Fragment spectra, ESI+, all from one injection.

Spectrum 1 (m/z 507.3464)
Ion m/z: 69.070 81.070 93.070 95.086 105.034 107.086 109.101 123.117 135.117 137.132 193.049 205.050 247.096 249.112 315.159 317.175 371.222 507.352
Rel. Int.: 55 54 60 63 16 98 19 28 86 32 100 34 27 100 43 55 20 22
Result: Candidate ion formulas, none certain: C33H47O4+ (100% of fragment height). Assuming C33H47O4+: fragments: 371.222 C23H31O4+, 317.175 C19H25O4+, 315.159 C19H23O4+, 249.112 C14H17O4+, 247.096 C14H15O4+, 205.050 C11H9O4+, 193.049 C10H9O4+, 137.132 C10H17+, 109.101 C8H13+, 107.086 C8H11+, 105.034 C7H5O+, 95.086 C7H11+, 93.070 C7H9+, 81.070 C6H9+, 69.070 C5H9+. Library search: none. Observed at 459 s.

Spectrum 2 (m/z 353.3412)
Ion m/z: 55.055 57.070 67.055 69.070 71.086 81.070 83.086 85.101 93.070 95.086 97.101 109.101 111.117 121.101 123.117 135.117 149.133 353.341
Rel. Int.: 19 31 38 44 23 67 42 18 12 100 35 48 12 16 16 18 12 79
label: [C4H7+] [C4H9+] [C5H7+] [C5H9+] [C5H11+] [C6H9+] [C6H11+] [C6H13+] [C7H9+] [C7H11+] [C7H13+] [C8H13+] [C8H15+] - - - [C11H17+] [C23H45O2+ precursor]
Result: Likely the lipid FA 23:1 (C23H44O2, [M+H]+). Confidence 0.83. Observed at 465 s.

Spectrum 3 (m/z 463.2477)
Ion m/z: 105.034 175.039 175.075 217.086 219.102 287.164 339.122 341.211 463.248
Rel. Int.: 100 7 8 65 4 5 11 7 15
label: [C7H5O+] [C10H7O3+] [C11H11O2+] [C13H13O3+] [C13H15O3+] [C18H23O3+] [C20H19O5+] [C22H29O3+] [C29H35O5+ precursor]
Result: Best ion formula, uncertain: C29H35O5+. Confidence 0.61. Observed at 458 s.

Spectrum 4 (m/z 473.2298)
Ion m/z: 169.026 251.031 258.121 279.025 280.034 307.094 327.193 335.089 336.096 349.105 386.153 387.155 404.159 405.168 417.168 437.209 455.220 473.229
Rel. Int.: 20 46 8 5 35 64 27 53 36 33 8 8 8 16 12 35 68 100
label: [C9H6NaO2+] [C13H8NaO4+] - [C14H8NaO5+] [C14H9NaO5+•] [C17H16NaO4+] [C19H28NaO3+] [C18H16NaO5+] [C18H17NaO5+•] [C19H18NaO5+] - [C23H24NaO4+ (loss of C5H10O)] [C23H25NaO5+•] [C23H26NaO5+ (loss of C5H8)] [C24H26NaO5+ (loss of C4H8)] - [C28H32NaO4+ (loss of H2O)] [C28H34NaO5+ precursor]
Result: Likely formula C28H34O5 ([M+Na]+, ion C28H34NaO5+). Another ion of the same compound would help confirm this. Confidence 0.72. Observed at 465 s.

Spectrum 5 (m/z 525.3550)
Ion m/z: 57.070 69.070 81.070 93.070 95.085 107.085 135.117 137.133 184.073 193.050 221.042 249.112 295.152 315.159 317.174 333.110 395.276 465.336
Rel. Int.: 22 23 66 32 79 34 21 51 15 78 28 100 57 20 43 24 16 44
label: [C4H9+] [C5H9+] [C6H9+] [C7H9+] [C7H11+] [C8H11+] - [C10H17+] [C9H12O4+•] [C10H9O4+] - [C14H17O4+] - [C19H23O4+] - - - [C31H45O3+ (loss of C2H4O2)]
Result: Best ion formula, uncertain: C33H49O5+. Confidence 0.53. Observed at 460 s.

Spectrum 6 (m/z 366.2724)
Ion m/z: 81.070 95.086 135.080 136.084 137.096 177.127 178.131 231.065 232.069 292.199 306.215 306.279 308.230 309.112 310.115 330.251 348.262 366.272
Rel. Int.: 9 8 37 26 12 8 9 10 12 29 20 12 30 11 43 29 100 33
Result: Composition C22H37O4+; not identified further. What was isolated is the M+1 isotope of that ion. Observed at 460 s.

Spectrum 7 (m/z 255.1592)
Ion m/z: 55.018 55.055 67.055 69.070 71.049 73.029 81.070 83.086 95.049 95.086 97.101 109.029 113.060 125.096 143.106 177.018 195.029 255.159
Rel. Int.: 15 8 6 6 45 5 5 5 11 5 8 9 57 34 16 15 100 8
label: [C3H3O+] [C4H7+] [C5H7+] [C5H9+] [C4H7O+] [C3H5O2+] [C6H9+] [C6H11+] [C6H7O+] [C7H11+] [C7H13+] [C6H5O2+] [C6H9O2+] [C8H13O+] [C8H15O2+] - - [C14H23O4+ precursor]
Result: Composition C14H23O4+; not identified further. Confidence 0.98. Observed at 461 s.

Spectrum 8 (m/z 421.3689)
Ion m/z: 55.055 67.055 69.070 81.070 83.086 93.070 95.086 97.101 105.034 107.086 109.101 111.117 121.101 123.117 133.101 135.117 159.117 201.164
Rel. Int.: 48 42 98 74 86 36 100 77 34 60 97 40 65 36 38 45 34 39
label: [C4H7+] [C5H7+] [C5H9+] [C6H9+] [C6H11+] [C7H9+] [C7H11+] [C7H13+] [C7H5O+] [C8H11+] [C8H13+] [C8H15+] - - - - [C12H15+] [C15H21+]
Result: Best ion formula, uncertain: C27H49O3+. Confidence 0.59. Observed at 460 s.

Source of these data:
Source given for the study: environmental samples
Acquired on: Q Exactive
Method: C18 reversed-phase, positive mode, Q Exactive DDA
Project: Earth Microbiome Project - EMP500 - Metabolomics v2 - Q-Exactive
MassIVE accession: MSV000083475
